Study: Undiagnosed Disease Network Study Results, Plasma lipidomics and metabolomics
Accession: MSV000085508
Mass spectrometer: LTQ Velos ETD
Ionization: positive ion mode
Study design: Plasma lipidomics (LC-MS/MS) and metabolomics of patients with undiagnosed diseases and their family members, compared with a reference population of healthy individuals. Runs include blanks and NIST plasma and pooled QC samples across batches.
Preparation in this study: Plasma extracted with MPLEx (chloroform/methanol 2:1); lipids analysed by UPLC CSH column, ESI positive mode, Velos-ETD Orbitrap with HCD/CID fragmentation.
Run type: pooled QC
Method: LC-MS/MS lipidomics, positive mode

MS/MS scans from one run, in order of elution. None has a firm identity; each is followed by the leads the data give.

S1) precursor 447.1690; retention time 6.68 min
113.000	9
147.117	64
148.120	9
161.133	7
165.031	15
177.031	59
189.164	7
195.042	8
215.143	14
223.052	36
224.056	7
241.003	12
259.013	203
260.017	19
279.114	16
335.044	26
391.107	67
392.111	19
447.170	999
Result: Precursor loses C4H8 to 391.107. Fragments with one fitting formula: 147.117 C11H15+.

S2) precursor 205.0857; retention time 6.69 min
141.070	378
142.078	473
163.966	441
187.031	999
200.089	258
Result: Best ion formula, uncertain: C12H13O3+. This scan alone may not settle the call.

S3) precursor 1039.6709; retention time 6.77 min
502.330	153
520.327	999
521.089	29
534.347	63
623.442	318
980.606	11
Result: Best ion formula, uncertain: C52H101N2O14P2+. This scan alone may not settle the call. Some main peaks are unassigned, so the spectrum may be mixed.

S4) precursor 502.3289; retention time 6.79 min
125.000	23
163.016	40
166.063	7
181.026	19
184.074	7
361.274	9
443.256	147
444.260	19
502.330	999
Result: Best ion formula, uncertain: C26H49NO6P+.
Assigned peaks: m/z 125.000 C2H6O4P+; m/z 163.016 C5H8O4P+; m/z 166.063 C5H13NO3P+; m/z 181.026 C5H10O5P+; m/z 184.074 C5H15NO4P+; m/z 361.274 C23H37O3+ loss of C3H12NO3P; m/z 443.256 C23H40O6P+ loss of C3H9N; m/z 502.330 C26H49NO6P+ (precursor)

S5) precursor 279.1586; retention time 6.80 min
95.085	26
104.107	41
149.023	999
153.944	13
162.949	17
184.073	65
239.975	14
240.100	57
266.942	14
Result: Tentatively Dibutyl phthalate, CCCCOC(=O)c1ccccc1C(=O)OCCCC or a related isomer (C16H22O4, [M+H]+). Likely class: Benzene and substituted derivatives.
Possible structures for C16H22O4 [M+H]+ (probability): 51% Dibutyl phthalate, CCCCOC(=O)c1ccccc1C(=O)OCCCC; 7% Diisobutyl phthalate, CC(C)COC(=O)c1ccccc1C(=O)OCC(C)C; 5% MEHP, CCCCC(CC)COC(=O)c1ccccc1C(=O)O; 37% not listed
Assigned peaks: m/z 149.023 C8H5O3+ loss of C8H18O

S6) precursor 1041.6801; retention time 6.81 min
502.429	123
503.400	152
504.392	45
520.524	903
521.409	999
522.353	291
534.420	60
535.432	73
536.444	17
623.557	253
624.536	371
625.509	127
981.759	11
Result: Best ion formula, uncertain: C52H101N2O14P2+. The selected precursor is its M+2 isotope peak.

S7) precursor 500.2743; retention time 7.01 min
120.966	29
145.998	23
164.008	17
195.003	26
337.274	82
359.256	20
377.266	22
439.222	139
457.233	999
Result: Tentatively the lipid LPE 18:2 (C23H44NO7P, [M+Na]+).
Assigned peaks: m/z 337.274 C21H37O3+ loss of C2H7NNaO4P; m/z 439.222 C21H37NaO6P+ loss of C2H7NO; m/z 457.233 C21H39NaO7P+ loss of C2H5N

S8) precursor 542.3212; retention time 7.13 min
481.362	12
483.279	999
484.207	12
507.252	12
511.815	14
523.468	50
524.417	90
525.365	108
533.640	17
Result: Ion formula C26H50NNaO7P+; adduct and structure open. This scan alone may not settle the call. Some main peaks are unassigned, so the spectrum may be mixed.

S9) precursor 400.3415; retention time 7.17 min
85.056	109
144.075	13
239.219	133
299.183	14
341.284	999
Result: Ion formula C23H46NO4+; adduct and structure open. This scan alone may not settle the call. Some main peaks are unassigned, so the spectrum may be mixed.

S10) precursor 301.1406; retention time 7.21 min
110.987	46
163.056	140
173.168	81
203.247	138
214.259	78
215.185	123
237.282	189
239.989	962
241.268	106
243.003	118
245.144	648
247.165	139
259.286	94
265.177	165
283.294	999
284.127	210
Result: Ion formula C16H22NaO4+; adduct and structure open. This ion alone may not settle the call.

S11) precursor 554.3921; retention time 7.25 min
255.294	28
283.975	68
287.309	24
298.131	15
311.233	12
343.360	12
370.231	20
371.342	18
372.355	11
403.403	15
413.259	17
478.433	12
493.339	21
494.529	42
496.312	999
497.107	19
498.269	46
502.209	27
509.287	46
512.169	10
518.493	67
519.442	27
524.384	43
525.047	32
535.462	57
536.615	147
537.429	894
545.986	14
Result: Best ion formula, uncertain: C26H57N3O7P+. This scan alone may not settle the call.

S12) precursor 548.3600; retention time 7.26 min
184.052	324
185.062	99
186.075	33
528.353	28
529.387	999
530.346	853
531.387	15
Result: Best ion formula, uncertain: C28H53NO7P+. The selected precursor is its M+2 isotope peak.

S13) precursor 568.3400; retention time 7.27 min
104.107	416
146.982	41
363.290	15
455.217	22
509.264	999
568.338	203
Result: Likely formula C28H52NO7P ([M+Na]+, ion C28H52NNaO7P+).
Assigned peaks: m/z 104.107 C5H14NO+; m/z 146.982 C2H5NaO4P+; m/z 509.264 C25H43NaO7P+ loss of C3H9N; m/z 568.338 C28H52NNaO7P+ (precursor)

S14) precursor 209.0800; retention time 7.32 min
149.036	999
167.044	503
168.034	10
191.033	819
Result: Best ion formula, uncertain: C11H13O4+. This scan alone may not settle the call. Some main peaks are unassigned, so the spectrum may be mixed.

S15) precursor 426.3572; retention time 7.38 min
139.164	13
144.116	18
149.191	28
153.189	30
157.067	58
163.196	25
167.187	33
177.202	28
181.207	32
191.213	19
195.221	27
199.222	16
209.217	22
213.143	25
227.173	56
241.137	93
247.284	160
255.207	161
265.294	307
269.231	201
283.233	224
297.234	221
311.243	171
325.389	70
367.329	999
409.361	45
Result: Best ion formula, uncertain: C25H48NO4+. This scan alone may not settle the call. Some main peaks are unassigned, so the spectrum may be mixed.

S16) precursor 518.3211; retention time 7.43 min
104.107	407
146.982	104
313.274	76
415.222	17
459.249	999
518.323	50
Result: Probably LPC 16:0, C24H50NO7P, as [M+Na]+.
Assigned peaks: m/z 104.107 C5H14NO+; m/z 146.982 C2H5NaO4P+; m/z 313.274 C19H37O3+; m/z 459.249 C21H41NaO7P+ loss of C3H9N; m/z 518.323 C24H50NNaO7P+ (precursor)

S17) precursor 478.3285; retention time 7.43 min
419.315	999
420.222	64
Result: Tentatively the lipid LPC O-16:2 (C24H48NO6P, [M+H]+). This scan alone may not settle the call.

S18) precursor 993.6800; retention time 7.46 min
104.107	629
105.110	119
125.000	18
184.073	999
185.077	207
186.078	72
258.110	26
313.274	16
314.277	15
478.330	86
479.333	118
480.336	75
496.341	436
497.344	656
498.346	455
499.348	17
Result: Best ion formula, uncertain: C48H101N2O14P2+. The selected precursor is its M+2 isotope peak.

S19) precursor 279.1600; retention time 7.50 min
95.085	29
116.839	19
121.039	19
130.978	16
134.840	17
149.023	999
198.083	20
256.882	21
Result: Best ion formula, uncertain: C16H23O4+. This scan alone may not settle the call.
Possible structures for C16H22O4 [M+H]+ (probability): 20% Octyl hydrogen phthalate, CCCCCCCCOC(=O)c1ccccc1C(=O)O; 5% Diisobutyl phthalate, CC(C)COC(=O)c1ccccc1C(=O)OCC(C)C; 4% Dibutyl phthalate, CCCCOC(=O)c1ccccc1C(=O)OCCCC; 71% not listed
Assigned peaks: m/z 149.023 C8H5O3+ loss of C8H18O
